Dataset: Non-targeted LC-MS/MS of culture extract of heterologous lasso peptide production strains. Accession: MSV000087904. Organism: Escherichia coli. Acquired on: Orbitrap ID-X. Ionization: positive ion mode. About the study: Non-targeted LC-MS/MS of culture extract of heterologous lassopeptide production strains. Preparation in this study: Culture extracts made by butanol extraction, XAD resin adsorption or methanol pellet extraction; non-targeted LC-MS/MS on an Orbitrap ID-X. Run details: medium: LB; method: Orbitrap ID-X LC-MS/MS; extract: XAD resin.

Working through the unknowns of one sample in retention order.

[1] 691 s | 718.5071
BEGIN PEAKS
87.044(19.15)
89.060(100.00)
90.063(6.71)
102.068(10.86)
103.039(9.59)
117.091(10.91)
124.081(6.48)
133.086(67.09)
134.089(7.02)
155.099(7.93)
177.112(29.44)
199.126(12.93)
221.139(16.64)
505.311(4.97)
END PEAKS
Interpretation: Small ions: 133.086 C6H13O3+, 117.091 C6H13O2+, 103.039 C4H7O3+, 89.060 C4H9O2+, 87.044 C4H7O2+. Commonly read as 133.086 (polyethylene glycol unit), 89.060 (polyethylene glycol unit), though other structures fit. Formula: undetermined. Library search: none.

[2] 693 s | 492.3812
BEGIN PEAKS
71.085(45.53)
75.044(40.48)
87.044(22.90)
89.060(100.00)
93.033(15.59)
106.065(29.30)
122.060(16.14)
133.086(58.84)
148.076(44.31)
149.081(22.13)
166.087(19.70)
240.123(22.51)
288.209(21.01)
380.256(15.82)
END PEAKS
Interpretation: Small ions: 166.087 C9H12NO2+, 133.086 C6H13O3+, 122.060 C7H8NO+, 106.065 C7H8N+, 93.033 C6H5O+, 89.060 C4H9O2+, 87.044 C4H7O2+, 75.044 C3H7O2+, 71.085 C5H11+. Commonly read as 133.086 (polyethylene glycol unit), 89.060 (polyethylene glycol unit), though other structures fit. Formula: undetermined. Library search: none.

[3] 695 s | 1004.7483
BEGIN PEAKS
99.080(60.64) [C6H11O+]
101.096(6.25) [C6H13O+]
115.075(91.94) [C6H11O2+]
117.091(100.00) [C6H13O2+]
133.086(4.78) [C6H13O3+]
157.122(24.17) [C9H17O2+]
159.138(7.54) [C9H19O2+]
173.117(4.14) [C9H17O3+]
175.133(59.18) [C9H19O3+]
233.175(39.87) [C12H25O4+]
291.218(12.35) [C15H31O5+]
349.259(4.71) [C18H37O6+]
1004.746(33.91) [C51H106NO17+ precursor]
END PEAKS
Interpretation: Likely formula C51H102O17 ([M+NH4]+, ion C51H106NO17+).

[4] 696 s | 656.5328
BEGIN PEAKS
85.101(20.92) [C6H13+]
87.044(19.92) [C4H7O2+]
89.060(100.00)
97.101(12.43) [C7H13+]
99.117(6.46) [C7H15+]
117.091(27.56) [C6H13O2+]
133.086(39.04)
177.113(13.49)
213.222(7.72) [C14H29O+]
221.139(8.73)
257.249(7.97)
301.275(17.00)
415.255(9.34) [C18H39O10+]
656.543(10.68)
END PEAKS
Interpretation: [M+NH4]+ of C34H70O10; a weak lead is CCCCCCCCCCCCCCCCOCCOCCOCCOCCOCCOCCOCCOCCOCCO or something close to it. Class: Organooxygen compounds.

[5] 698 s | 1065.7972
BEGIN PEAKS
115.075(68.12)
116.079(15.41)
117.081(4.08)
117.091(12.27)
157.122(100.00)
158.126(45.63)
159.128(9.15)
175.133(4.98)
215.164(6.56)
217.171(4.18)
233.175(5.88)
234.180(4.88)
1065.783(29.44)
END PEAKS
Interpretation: Small ions: 157.122 C9H17O2+, 117.091 C6H13O2+, 115.075 C6H11O2+. Formula: undetermined. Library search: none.

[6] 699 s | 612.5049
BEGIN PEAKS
85.101(14.88) [C6H13+]
87.044(10.33) [C4H7O2+]
89.060(100.00)
97.101(4.02) [C7H13+]
117.091(6.69) [C6H13O2+]
131.107(11.72) [C7H15O2+]
133.086(19.60)
177.113(15.09)
257.248(17.90) [C16H33O2+]
371.229(6.15) [C16H35O9+]
END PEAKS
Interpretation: [M+NH4]+ of C32H66O9; a weak lead is CCCCCCCCCCCCCCCCOCCOCCOCCOCCOCCOCCOCCOCCO or something close to it. Class: Organooxygen compounds.

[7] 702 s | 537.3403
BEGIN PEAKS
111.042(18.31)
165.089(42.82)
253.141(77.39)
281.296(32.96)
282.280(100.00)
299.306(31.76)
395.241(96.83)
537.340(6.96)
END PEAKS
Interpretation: Formula: undetermined. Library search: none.

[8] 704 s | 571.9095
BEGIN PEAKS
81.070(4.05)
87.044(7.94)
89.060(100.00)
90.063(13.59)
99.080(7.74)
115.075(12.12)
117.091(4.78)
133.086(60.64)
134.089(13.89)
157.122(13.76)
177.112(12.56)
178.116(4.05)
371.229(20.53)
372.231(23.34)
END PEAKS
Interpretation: Small ions: 157.122 C9H17O2+, 133.086 C6H13O3+, 115.075 C6H11O2+, 99.080 C6H11O+, 89.060 C4H9O2+, 87.044 C4H7O2+. Commonly read as 133.086 (polyethylene glycol unit), 89.060 (polyethylene glycol unit), though other structures fit. Formula: undetermined. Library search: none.
